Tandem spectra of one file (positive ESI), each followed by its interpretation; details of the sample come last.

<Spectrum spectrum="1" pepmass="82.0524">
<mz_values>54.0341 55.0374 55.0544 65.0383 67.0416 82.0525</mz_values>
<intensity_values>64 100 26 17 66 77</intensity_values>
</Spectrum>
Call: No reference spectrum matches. No formula scored well. By mass alone: 54.0341 C3H4N+. tR 14.8 min.

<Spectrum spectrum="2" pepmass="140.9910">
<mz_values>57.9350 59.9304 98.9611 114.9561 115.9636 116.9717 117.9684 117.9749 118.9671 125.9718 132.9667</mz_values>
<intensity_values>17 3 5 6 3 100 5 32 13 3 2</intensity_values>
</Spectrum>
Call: Likely inorganic or metal-containing ion. (p = 0.80). tR 15.1 min.

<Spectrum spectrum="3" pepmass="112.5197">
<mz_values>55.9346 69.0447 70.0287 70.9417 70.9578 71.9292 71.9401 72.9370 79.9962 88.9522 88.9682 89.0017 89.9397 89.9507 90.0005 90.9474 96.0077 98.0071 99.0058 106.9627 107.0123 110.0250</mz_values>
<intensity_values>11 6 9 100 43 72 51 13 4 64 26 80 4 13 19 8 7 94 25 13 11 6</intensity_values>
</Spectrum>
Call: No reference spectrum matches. No formula scored well. tR 18.1 min.

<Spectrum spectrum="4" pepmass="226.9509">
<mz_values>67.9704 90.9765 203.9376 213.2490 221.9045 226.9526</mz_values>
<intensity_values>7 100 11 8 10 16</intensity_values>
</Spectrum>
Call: Likely inorganic or metal-containing ion. (p = 0.65). tR 18.1 min.

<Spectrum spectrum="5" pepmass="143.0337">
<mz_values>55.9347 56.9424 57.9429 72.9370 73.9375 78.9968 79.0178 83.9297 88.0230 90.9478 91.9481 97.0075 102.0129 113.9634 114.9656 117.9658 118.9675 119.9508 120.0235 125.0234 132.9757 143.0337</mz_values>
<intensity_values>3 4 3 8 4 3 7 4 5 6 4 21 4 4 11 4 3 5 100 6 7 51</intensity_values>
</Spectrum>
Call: C6H7O4+; most likely C6H6O4 as [M+H]+. No structure assigned. Some main peaks are unassigned, so the spectrum may be mixed. tR 18.7 min.

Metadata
Species: Homo sapiens
Method: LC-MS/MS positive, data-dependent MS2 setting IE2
Material: serum (reference material SRM 909c)
Title: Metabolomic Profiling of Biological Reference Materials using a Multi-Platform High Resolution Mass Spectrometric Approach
